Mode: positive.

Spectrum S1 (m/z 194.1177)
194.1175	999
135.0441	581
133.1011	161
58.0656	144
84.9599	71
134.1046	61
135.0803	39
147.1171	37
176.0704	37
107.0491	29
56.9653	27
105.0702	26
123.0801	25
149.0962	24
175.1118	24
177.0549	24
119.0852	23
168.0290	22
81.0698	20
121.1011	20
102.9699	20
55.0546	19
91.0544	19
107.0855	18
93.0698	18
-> Ion C11H16NO2+, likely [M+H]+ of C11H15NO2; structure open. A better scan would help confirm this. Retention 155 s.
Peak assignments: 58.0656 = C3H8N+; 105.0702 = C8H9+ (loss of C3H7NO2); 107.0491 = C7H7O+ (loss of C4H9NO); 123.0801 = C8H11O+ (loss of C3H5NO); 133.1011 = C10H13+ (loss of CH3NO2); 135.0441 = C8H7O2+ (loss of C3H9N); 135.0803 = C9H11O+ (loss of C2H5NO); 149.0962 = C10H13O+ (loss of CH3NO); 194.1175 = C11H16NO2+ precursor

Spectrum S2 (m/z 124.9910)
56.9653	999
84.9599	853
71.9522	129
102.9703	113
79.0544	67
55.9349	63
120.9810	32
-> Reads as inorganic or metal-containing ion. Retention 161 s.

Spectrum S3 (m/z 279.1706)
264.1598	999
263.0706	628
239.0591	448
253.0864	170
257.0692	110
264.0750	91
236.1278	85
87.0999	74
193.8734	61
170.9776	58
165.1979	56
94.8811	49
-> Ion formula probably C15H23N2O3+. Much of the strong signal is not assigned to this ion. Retention 163 s.

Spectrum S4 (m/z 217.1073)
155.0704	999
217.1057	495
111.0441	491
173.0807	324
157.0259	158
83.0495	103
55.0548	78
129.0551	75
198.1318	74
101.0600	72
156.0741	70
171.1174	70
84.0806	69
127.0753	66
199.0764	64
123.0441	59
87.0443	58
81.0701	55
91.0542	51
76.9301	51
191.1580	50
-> Ion C10H17O5+, likely [M+H]+ of C10H16O5; structure open. Retention 162 s.
Possible structures (probability): Lactone G (AA-DEG), O=C1CCCCC(=O)OCCOCCO1 as [M+H]+ 30%; bis(2-hydroxyethyl) hexanedioate, O=C(CCCCC(=O)OCCO)OCCO as [M+H-H2O]+ 17%; something else 53%
Peak assignments: 55.0548 = C4H7+; 81.0701 = C6H9+; 83.0495 = C5H7O+; 87.0443 = C4H7O2+; 91.0542 = C7H7+; 101.0600 = C5H9O2+; 111.0441 = C6H7O2+; 123.0441 = C7H7O2+ (loss of C3H10O3); 127.0753 = C7H11O2+ (loss of C3H6O3); 129.0551 = C6H9O3+ (loss of C4H8O2); 155.0704 = C8H11O3+ (loss of C2H6O2); 173.0807 = C8H13O4+ (loss of C2H4O); 217.1057 = C10H17O5+ precursor

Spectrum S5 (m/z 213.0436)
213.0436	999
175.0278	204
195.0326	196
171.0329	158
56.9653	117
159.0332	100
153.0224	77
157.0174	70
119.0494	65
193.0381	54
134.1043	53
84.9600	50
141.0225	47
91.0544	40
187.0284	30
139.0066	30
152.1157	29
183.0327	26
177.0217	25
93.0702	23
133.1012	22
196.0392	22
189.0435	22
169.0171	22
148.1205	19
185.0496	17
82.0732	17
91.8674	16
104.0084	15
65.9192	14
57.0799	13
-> Likely calcium adduct ion: CaC8H13O4+. Retention 160 s.

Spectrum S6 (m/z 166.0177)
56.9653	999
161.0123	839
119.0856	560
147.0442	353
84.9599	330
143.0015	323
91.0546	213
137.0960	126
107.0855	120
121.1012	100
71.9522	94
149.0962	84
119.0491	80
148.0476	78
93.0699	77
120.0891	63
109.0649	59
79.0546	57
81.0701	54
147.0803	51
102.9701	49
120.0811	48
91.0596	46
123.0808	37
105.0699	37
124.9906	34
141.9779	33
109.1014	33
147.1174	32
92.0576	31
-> Likely calcium adduct ion: CaC6H8NO2+. Retention 160 s.

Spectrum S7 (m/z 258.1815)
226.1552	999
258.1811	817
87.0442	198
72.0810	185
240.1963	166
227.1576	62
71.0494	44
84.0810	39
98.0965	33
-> Ion formula probably C12H24N3O3+. A better scan would help confirm this. Retention 157 s.
Peak assignments: 71.0494 = C4H7O+; 72.0810 = C4H10N+; 87.0442 = C4H7O2+; 226.1552 = C11H20N3O2+ (loss of CH4O); 258.1811 = C12H24N3O3+ precursor

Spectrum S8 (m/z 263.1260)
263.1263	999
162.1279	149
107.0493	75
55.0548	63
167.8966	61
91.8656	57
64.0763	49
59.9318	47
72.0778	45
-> Ion formula probably C13H20NaO4+. A better scan would help confirm this. Retention 170 s.

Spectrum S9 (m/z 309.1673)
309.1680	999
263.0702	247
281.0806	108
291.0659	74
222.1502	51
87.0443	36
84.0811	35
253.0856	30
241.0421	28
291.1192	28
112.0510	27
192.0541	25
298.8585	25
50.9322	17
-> Fragments with one fitting formula: 112.0510 C4H6N3O+, 87.0443 C4H7O2+, 84.0811 C5H10N+. No confident formula. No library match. Retention 160 s.

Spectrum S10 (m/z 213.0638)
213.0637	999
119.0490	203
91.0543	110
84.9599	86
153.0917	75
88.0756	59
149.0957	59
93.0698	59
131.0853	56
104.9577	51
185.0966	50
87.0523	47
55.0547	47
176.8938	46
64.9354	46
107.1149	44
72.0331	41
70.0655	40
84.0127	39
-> Ion formula C10H10N2NaO2+; adduct and structure open. This ion alone may not settle the call. Retention 170 s.

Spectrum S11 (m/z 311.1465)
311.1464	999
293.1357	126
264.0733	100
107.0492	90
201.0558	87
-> Ion formula probably C14H24NaO6+. Retention 154 s.
Peak assignments: 107.0492 = C7H7O+; 293.1357 = C14H22NaO5+ (loss of H2O); 311.1464 = C14H24NaO6+ precursor

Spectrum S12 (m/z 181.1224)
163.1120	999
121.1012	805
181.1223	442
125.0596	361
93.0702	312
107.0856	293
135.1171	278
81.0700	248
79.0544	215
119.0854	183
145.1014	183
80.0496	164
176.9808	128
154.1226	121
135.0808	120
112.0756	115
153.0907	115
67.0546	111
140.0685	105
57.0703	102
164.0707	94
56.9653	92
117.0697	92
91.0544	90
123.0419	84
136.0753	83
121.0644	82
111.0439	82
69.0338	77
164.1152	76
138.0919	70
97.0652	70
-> Ion C11H17O2+, likely [M+H]+ of C11H16O2; structure open. Retention 153 s.
Possible structures for C11H16O2 [M+H]+ (probability): Dihydroactinidiolide, CC1(C)CCCC2(C)OC(=O)C=C12 30%; 4-(4-methylpent-3-enyl)-2,3-dihydropyran-6-one, CC(C)=CCCC1=CC(=O)OCC1 5%; something else 65%
Peak assignments: 57.0703 = C4H9+; 67.0546 = C5H7+; 69.0338 = C4H5O+; 79.0544 = C6H7+; 81.0700 = C6H9+; 91.0544 = C7H7+ (loss of C4H10O2); 93.0702 = C7H9+ (loss of C4H8O2); 97.0652 = C6H9O+ (loss of C5H8O); 107.0856 = C8H11+ (loss of C3H6O2); 111.0439 = C6H7O2+ (loss of C5H10); 117.0697 = C9H9+ (loss of C2H8O2); 119.0854 = C9H11+ (loss of C2H6O2); 121.0644 = C8H9O+ (loss of C3H8O); 121.1012 = C9H13+ (loss of C2H4O2); 125.0596 = C7H9O2+ (loss of C4H8); 135.0808 = C9H11O+ (loss of C2H6O); 135.1171 = C10H15+ (loss of CH2O2); 145.1014 = C11H13+ (loss of 2 H2O); 153.0907 = C9H13O2+ (loss of C2H4); 163.1120 = C11H15O+ (loss of H2O); 181.1223 = C11H17O2+ precursor

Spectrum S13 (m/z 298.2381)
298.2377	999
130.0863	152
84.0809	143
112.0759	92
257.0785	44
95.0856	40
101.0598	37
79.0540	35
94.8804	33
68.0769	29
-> Ion C17H32NO3+, likely [M+H]+ of C17H31NO3; structure open. Retention 164 s.
Possible structures for C17H31NO3 [M+H]+ (probability): CCCCCCCCCCC(=O)N1CCCC(C(=O)O)C1 (in silico) 21%; something else 79%
Peak assignments: 79.0540 = C6H7+; 84.0809 = C5H10N+; 95.0856 = C7H11+; 101.0598 = C5H9O2+; 112.0759 = C6H10NO+; 130.0863 = C6H12NO2+; 298.2377 = C17H32NO3+ precursor

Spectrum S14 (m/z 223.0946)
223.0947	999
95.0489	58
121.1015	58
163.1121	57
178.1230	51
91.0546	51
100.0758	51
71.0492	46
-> Ion C10H16NaO4+, likely [M+Na]+ of C10H16O4; structure open. A better scan would help confirm this. Retention 159 s.
Possible structures for C10H16O4 [M+Na]+ (probability): Camphoric acid, CC1(C(=O)O)CCC(C(=O)O)C1(C)C 12%; something else 88%
Peak assignments: 71.0492 = C4H7O+; 91.0546 = C7H7+; 95.0489 = C6H7O+; 121.1015 = C9H13+; 223.0947 = C10H16NaO4+ precursor

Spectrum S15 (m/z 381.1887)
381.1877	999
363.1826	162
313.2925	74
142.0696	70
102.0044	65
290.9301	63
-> Ion formula probably C18H30NaO7+. A better scan would help confirm this. Retention 166 s.

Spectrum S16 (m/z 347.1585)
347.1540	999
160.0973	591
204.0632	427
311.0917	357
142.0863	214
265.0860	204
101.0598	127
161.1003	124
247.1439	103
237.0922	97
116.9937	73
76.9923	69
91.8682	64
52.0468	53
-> Fragments with one fitting formula: 160.0973 C7H14NO3+, 142.0863 C7H12NO2+, 101.0598 C5H9O2+. No confident formula. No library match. Retention 169 s.

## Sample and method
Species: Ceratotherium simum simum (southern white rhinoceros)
Instrument: Q Exactive
Latitude and longitude as deposited: 32.88 N, 117.23 W
Material: feces
Setting: zoo
Health: healthy
Method: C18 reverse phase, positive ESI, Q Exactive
Sex: female
Extract: methanol-water (1:1)
Title: SD Zoo - Rhino fecal samples 2019
